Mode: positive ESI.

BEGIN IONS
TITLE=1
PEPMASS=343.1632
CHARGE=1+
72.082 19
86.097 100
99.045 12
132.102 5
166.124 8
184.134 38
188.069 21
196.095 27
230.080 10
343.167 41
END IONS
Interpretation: Ion C17H24N2NaO4+, likely [M+Na]+ of C17H24N2O4; structure open. Likely class: Carboxylic acids and derivatives. This ion alone may not settle the call. Estimated probability 0.86. RT = 10.3 min.
Peaks:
- 72.082: C4H10N+
- 86.097: C5H12N+
- 99.045: C5H7O2+
- 132.102: C6H14NO2+
- 166.124: C10H16NO+ loss of C7H8NNaO3
- 184.134: C10H18NO2+ loss of C7H6NNaO2
- 188.069: C9H11NNaO2+ loss of C8H13NO2
- 196.095: C8H15NNaO3+ loss of C9H9NO
- 230.080: C11H13NNaO3+ loss of C6H11NO
- 343.167: precursor

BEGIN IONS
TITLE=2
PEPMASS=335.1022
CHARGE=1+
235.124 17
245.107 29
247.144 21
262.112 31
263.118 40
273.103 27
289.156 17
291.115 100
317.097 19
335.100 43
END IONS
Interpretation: Likely metal adduct ion. Estimated probability 0.56. RT = 10.3 min

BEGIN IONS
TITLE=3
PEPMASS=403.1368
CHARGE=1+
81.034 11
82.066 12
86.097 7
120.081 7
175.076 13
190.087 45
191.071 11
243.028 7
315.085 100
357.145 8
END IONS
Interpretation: Low-mass fragments fit 120.081 C8H10N+, 86.097 C5H12N+, 82.066 C5H8N+, 81.034 C5H5O+. No confident formula. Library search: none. RT = 10.3 min

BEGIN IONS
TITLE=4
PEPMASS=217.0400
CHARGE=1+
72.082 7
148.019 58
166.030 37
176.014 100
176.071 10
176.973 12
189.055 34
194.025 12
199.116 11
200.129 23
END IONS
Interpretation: No confident formula. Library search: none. RT = 10.3 min

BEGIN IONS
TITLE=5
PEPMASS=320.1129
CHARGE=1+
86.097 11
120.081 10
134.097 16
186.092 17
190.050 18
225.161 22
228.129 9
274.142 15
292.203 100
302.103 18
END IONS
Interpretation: Ion C16H18NO6+, likely [M+H]+ of C16H17NO6; structure open. RT = 10.3 min

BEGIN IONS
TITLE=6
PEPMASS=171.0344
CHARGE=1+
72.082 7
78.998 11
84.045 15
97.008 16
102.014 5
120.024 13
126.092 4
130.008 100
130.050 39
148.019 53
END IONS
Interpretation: Low-mass fragments fit 84.045 C4H6NO+. No confident formula. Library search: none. RT = 10.3 min

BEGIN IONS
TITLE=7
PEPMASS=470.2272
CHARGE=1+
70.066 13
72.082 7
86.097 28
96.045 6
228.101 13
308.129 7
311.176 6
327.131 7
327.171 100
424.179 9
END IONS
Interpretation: Low-mass fragments fit 96.045 C5H6NO+, 86.097 C5H12N+, 72.082 C4H10N+, 70.066 C4H8N+. Possible markers: 86.097 (leucine or isoleucine immonium). No confident formula. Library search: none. RT = 10.3 min

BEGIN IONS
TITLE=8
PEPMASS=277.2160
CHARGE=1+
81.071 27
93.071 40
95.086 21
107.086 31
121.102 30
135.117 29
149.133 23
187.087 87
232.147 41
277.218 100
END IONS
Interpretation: Low-mass fragments fit 149.133 C11H17+, 135.117 C10H15+, 121.102 C9H13+, 107.086 C8H11+, 95.086 C7H11+, 93.071 C7H9+, 81.071 C6H9+. No confident formula. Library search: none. RT = 10.3 min

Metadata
Source given for the study: cereal vinegar sediment (food)
MS platform: Q Exactive HF-X
Material: cereal vinegar sediment
Extract: 80% methanol
Method: positive mode, HSS T3, Q Exactive HF-X
Title: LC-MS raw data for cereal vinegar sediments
